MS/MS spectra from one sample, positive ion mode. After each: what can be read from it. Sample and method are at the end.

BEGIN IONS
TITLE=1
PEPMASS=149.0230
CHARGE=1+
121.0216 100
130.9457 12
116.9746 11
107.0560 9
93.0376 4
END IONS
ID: Tentative composition C8H5O3+. This scan alone may not settle the call. Some main peaks are unassigned, so the spectrum may be mixed. Elutes at 1.0 min.

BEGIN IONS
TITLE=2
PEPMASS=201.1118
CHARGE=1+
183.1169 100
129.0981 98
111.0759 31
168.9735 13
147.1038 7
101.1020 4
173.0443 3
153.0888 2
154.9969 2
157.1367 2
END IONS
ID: Tentative composition C10H17O4+. This scan alone may not settle the call. Some main peaks are unassigned, so the spectrum may be mixed. Elutes at 1.0 min.

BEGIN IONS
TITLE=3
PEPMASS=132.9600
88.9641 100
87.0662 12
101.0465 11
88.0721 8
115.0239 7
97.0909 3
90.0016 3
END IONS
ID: Likely inorganic or metal-containing ion. This scan alone may not settle the call. Confidence 0.78. Elutes at 1.0 min.

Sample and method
Source: Homo sapiens
Instrument: LTQ Orbitrap Velos (Thermo Scientific)
Preparation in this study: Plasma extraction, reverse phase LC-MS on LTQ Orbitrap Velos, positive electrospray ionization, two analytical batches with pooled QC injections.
Material: maternal plasma
Dataset: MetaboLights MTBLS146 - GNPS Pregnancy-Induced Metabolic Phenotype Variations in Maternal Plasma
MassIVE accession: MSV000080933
